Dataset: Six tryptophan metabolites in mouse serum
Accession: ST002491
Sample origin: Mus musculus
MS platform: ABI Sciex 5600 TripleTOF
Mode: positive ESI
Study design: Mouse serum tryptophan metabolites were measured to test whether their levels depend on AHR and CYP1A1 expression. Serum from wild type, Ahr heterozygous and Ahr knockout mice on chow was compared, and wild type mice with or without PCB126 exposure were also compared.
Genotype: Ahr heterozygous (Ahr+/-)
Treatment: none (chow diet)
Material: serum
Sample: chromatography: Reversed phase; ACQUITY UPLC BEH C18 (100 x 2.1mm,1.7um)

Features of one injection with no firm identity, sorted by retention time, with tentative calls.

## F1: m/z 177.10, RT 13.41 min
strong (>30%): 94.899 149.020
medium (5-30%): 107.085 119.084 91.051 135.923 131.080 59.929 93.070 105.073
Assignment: Low-mass fragments fit 107.085 C8H11+, 93.070 C7H9+.

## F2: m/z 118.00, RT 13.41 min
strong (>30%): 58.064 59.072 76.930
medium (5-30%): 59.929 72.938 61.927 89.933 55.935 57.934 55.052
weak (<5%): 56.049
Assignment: Likely inorganic or metal-containing ion. A better scan would help confirm this. (p = 0.78)

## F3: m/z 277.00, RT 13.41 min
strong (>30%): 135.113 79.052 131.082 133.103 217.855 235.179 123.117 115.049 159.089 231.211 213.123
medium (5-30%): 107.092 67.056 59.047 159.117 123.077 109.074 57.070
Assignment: Low-mass fragments fit 57.070 C4H9+.

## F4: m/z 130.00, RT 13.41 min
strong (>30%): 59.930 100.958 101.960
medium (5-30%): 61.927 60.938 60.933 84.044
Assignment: Likely inorganic or metal-containing ion. (p = 0.80)

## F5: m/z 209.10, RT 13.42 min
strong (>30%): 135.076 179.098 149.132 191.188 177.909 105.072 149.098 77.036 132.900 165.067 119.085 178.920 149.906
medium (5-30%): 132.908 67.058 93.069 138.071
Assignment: Likely inorganic or metal-containing ion. A better scan would help confirm this. (p = 0.78)

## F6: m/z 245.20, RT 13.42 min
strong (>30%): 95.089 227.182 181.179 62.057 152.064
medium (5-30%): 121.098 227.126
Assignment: Likely inorganic or metal-containing ion. A better scan would help confirm this. (p = 0.78)

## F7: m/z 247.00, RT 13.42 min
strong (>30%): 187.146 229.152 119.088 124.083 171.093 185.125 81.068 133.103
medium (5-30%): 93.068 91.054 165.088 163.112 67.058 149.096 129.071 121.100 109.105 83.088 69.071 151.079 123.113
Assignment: Likely inorganic or metal-containing ion. A better scan would help confirm this. (p = 0.78)

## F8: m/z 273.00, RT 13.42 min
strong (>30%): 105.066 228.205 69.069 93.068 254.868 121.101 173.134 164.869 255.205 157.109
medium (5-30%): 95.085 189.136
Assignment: Likely inorganic or metal-containing ion. A better scan would help confirm this. (p = 0.78)

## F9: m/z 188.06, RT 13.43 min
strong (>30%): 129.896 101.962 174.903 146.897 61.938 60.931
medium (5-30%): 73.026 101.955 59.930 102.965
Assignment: Likely inorganic or metal-containing ion. (p = 0.80)

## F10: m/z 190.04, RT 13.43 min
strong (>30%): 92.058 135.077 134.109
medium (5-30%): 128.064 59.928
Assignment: Likely inorganic or metal-containing ion. A better scan would help confirm this. (p = 0.78)

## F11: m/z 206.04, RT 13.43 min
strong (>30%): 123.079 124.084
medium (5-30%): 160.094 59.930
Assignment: Likely inorganic or metal-containing ion. A better scan would help confirm this. (p = 0.78)

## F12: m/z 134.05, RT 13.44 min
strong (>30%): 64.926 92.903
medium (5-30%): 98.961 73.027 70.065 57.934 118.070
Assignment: Likely inorganic or metal-containing ion. (p = 0.80)

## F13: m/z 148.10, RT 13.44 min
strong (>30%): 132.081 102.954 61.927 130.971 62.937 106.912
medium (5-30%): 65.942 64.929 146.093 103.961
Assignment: Likely inorganic or metal-containing ion. A better scan would help confirm this. (p = 0.78)

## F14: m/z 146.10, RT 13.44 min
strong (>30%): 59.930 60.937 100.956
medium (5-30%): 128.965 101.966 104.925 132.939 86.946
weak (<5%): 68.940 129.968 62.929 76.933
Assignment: Likely inorganic or metal-containing ion. (p = 0.80)

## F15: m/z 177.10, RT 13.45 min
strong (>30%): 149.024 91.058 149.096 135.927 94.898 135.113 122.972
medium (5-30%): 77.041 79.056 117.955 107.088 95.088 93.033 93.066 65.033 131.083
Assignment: No confident match or formula.

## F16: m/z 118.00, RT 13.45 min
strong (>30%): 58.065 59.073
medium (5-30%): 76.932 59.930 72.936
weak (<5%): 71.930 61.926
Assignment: Likely inorganic or metal-containing ion. A better scan would help confirm this. (p = 0.78)

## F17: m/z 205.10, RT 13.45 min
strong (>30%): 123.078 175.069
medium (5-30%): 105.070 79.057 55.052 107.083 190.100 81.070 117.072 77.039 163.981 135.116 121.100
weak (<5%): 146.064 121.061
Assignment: Low-mass fragments fit 105.070 C8H9+, 81.070 C6H9+, 77.039 C6H5+.

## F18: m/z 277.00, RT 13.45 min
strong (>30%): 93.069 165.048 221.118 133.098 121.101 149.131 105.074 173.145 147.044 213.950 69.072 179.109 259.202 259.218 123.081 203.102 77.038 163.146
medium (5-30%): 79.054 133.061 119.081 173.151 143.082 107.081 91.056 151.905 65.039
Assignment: Not annotated.

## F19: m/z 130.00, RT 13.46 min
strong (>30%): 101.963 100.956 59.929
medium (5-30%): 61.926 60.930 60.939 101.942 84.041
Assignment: Likely inorganic or metal-containing ion. (p = 0.80)
